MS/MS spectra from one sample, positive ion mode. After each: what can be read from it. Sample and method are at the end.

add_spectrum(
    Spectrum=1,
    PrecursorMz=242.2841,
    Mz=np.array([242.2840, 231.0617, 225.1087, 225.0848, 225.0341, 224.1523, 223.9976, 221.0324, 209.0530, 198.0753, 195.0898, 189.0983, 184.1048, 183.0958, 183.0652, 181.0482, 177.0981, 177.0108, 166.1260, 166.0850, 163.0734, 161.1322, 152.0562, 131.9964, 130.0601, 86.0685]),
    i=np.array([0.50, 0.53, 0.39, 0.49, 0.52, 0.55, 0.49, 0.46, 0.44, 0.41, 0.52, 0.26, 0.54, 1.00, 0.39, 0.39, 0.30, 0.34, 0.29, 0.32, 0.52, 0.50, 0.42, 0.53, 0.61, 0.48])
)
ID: Ion formula probably C16H36N+. Some main peaks are unassigned, so the spectrum may be mixed. Eluted at 47 s.

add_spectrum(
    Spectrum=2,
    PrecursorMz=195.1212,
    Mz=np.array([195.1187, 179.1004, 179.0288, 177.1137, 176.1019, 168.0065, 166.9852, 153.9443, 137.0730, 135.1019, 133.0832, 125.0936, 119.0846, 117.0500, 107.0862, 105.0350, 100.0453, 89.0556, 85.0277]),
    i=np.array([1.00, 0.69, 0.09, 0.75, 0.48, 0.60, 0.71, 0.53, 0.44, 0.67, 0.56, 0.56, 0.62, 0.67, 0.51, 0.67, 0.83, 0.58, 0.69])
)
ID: Low-mass fragments fit 135.1019 C6H15O3+, 107.0862 C8H11+. No confident formula. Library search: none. Eluted at 68 s.

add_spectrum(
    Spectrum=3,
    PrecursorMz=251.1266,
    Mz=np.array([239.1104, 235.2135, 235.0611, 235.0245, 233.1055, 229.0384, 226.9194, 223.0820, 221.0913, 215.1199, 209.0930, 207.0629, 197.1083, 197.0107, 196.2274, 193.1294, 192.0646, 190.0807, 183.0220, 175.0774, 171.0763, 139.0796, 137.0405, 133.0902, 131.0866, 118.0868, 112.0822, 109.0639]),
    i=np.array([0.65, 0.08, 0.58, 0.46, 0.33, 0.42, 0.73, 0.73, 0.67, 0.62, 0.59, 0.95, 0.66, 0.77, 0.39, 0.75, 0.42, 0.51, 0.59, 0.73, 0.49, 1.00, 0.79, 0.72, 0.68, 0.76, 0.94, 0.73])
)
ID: Low-mass fragments fit 118.0868 C5H12NO2+. No confident formula. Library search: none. Eluted at 71 s.

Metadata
Organism: Homo sapiens
Mass spectrometer: maXis
Preparation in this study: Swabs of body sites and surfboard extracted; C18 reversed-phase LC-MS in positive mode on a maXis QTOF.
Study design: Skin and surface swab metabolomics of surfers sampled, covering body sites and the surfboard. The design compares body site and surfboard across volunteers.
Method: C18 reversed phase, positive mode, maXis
Material: skin swab: Nose
Study: Surferbiome Ireland
